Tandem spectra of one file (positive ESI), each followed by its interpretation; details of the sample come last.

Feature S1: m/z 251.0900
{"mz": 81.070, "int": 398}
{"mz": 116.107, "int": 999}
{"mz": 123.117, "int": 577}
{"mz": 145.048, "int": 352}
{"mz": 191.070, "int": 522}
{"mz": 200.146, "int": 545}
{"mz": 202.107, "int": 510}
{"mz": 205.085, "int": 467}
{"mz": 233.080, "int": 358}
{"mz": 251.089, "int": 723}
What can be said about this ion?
Neutral losses: H2O to 233.080, CH2O2 to 205.085, C2H4O2 to 191.070. Fragments with one fitting formula: 123.117 C9H15+, 116.107 C6H14NO+, 81.070 C6H9+. It comes off at 2.0 min.

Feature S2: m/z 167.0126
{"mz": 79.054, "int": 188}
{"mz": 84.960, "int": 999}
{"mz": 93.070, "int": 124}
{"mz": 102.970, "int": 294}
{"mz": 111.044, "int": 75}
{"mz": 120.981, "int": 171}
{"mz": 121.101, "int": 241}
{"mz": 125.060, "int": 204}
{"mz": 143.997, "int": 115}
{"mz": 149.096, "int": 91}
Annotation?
Probably not a sample metabolite as such: calcium adduct ion, CaC5H7N2O2+. A better scan would help confirm this. Estimated probability 0.87. It comes off at 2.0 min.

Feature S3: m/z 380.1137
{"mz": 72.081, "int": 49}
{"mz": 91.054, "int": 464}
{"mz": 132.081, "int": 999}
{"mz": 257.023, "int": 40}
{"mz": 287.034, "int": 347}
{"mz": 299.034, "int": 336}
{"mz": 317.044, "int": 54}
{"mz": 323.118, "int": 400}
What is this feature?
Fragments with one fitting formula: 132.081 C9H10N+, 91.054 C7H7+. It comes off at 2.0 min.

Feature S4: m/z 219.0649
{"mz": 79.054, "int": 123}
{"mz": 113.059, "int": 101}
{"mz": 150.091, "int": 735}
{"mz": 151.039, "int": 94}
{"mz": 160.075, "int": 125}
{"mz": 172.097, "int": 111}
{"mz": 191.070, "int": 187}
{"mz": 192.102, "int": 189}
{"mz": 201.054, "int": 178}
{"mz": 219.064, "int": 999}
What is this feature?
Ion formula probably C12H11O4+. It comes off at 2.0 min.

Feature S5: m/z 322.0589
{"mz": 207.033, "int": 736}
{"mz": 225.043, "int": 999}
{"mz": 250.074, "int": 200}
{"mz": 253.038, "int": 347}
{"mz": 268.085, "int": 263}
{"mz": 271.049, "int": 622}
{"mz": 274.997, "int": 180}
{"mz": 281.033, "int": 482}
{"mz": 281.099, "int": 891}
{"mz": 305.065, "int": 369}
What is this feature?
Likely siloxane background ion. A better scan would help confirm this. Estimated probability 0.93. It comes off at 2.0 min.

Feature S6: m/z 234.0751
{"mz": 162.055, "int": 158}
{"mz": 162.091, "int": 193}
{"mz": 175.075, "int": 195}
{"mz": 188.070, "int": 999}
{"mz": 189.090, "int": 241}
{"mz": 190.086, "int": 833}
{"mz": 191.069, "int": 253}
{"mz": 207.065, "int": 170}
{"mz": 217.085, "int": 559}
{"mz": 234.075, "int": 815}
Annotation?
Ion formula probably C12H12NO4+. A better scan would help confirm this. Estimated probability 0.75. It comes off at 2.0 min.
Fragment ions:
m/z 162.055 C9H8NO2+
m/z 162.091 C10H12NO+
m/z 175.075 C11H11O2+
m/z 188.070 C11H10NO2+
m/z 190.086 C11H12NO2+
m/z 191.069 C11H11O3+
m/z 207.065 C11H11O4+
m/z 234.075 precursor

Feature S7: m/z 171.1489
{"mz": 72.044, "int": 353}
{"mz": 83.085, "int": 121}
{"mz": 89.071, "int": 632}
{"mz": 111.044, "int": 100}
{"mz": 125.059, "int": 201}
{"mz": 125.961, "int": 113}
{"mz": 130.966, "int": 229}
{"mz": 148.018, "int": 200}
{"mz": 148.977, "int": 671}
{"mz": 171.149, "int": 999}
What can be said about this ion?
Ion formula probably C9H19N2O+. It comes off at 2.0 min.

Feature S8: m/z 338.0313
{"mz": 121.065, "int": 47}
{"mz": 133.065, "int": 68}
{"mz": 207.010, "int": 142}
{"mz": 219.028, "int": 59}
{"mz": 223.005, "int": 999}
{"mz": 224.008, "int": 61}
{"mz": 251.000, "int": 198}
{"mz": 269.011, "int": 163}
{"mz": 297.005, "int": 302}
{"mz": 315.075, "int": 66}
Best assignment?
Candidate ion formulas, none certain: C14H12NO7S+, score 0.18. It comes off at 2.1 min.

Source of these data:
Sample origin: Alternaria
Instrument: Q Exactive
Material: fungal culture extract
Time: 3 weeks
Extract: ethyl acetate
Method: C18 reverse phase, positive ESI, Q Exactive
Title: Chemical and Genetic Fungal Diversity
Repository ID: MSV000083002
